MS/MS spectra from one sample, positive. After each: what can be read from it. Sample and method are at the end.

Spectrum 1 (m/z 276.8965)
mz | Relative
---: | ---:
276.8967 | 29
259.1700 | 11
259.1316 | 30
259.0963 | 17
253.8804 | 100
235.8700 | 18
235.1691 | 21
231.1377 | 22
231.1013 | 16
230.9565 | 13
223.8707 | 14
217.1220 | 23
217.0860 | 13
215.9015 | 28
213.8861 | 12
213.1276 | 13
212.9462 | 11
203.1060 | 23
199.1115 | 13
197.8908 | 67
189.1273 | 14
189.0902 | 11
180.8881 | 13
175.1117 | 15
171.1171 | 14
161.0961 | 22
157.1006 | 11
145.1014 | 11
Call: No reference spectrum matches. Formula: undetermined. Retention 869 s.

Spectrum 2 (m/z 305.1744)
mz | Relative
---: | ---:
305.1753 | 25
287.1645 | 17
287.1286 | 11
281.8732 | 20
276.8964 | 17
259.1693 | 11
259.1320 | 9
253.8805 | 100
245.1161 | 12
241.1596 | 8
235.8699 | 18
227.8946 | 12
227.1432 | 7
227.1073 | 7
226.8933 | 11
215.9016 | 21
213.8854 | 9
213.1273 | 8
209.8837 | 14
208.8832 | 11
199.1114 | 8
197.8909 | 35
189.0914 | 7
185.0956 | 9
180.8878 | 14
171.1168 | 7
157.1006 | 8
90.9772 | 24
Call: Ion formula C18H25O4+; adduct and structure open. A better scan would help confirm this. Some main peaks are unassigned, so the spectrum may be mixed. Retention 875 s.

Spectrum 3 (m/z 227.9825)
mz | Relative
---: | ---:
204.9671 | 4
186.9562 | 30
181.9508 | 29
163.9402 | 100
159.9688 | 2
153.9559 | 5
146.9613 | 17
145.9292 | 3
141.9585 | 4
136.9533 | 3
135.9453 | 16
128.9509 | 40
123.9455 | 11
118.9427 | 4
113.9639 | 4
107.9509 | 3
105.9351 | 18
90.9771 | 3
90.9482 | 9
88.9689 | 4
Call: Reads as inorganic or metal-containing ion. Retention 894 s.

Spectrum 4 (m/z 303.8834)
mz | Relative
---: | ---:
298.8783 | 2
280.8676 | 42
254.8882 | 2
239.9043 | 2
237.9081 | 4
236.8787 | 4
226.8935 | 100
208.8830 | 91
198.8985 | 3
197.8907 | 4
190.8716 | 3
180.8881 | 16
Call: Reads as inorganic or metal-containing ion. Retention 890 s.

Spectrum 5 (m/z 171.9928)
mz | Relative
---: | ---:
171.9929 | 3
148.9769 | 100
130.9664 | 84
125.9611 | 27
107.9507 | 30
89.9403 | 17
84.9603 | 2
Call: Reads as inorganic or metal-containing ion. Retention 878 s.

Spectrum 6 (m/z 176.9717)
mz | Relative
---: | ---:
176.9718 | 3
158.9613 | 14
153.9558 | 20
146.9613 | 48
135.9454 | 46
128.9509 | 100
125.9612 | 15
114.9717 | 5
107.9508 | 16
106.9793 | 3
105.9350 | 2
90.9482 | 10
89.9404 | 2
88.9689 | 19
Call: Reads as inorganic or metal-containing ion. Retention 899 s.

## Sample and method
Source given for the study: environmental samples
MS platform: Q Exactive
Preparation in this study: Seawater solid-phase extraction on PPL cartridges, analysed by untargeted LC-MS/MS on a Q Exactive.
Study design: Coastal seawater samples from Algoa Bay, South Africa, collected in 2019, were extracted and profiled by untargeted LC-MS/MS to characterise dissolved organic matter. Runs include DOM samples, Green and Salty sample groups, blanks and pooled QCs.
Material: coastal sea water DOM
Extract: PPL solid-phase extraction
Dataset: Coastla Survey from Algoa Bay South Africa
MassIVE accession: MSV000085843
